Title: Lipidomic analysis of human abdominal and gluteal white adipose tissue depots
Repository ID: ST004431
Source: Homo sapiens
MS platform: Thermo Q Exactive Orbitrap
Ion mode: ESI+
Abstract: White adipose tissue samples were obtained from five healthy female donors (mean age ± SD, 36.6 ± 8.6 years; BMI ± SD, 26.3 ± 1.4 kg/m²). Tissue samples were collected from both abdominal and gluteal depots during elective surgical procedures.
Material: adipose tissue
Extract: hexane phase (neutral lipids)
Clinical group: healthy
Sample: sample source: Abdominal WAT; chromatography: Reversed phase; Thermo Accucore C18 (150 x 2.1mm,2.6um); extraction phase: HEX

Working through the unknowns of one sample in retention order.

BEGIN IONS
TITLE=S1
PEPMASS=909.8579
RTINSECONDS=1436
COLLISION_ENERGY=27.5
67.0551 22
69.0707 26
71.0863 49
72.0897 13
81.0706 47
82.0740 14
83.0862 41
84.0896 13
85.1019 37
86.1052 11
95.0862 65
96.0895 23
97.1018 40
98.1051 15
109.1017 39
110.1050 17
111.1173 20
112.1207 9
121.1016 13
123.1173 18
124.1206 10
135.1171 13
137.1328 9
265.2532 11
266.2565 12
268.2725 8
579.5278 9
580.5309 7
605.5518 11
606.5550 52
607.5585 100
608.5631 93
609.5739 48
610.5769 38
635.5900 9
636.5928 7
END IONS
Ion formula probably C56H113N2O6+. This ion alone may not settle the call.
Peaks: m/z 67.0551 C5H7+ | m/z 69.0707 C5H9+ | m/z 71.0863 C5H11+ | m/z 81.0706 C6H9+ | m/z 83.0862 C6H11+ | m/z 85.1019 C6H13+ | m/z 95.0862 C7H11+ | m/z 97.1018 C7H13+ | m/z 109.1017 C8H13+ | m/z 111.1173 C8H15+ | m/z 265.2532 C18H33O+ | m/z 580.5309 C36H70NO4+ | m/z 608.5631 C38H74NO4+

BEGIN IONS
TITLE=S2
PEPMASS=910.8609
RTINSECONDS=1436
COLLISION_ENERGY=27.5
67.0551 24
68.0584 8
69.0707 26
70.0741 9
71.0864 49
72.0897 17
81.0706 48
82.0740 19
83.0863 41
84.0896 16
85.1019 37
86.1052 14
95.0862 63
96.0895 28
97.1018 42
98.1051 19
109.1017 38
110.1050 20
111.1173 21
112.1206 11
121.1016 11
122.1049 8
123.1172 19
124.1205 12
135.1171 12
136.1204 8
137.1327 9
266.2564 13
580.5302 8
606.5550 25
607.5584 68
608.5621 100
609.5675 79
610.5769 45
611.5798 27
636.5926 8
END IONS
Small ions: 111.1173 C8H15+, 109.1017 C8H13+, 97.1018 C7H13+, 95.0862 C7H11+, 85.1019 C6H13+, 83.0863 C6H11+, 81.0706 C6H9+, 71.0864 C5H11+, 69.0707 C5H9+, 67.0551 C5H7+. No confident formula. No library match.

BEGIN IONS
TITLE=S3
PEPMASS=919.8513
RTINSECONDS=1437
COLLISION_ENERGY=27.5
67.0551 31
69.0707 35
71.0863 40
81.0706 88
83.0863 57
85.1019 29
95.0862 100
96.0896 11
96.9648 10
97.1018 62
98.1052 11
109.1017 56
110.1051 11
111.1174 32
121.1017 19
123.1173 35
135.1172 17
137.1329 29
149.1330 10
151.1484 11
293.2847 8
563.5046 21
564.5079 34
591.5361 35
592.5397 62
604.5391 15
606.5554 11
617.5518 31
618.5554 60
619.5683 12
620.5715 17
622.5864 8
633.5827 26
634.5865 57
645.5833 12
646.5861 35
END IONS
Ion formula probably C58H112NO6+.
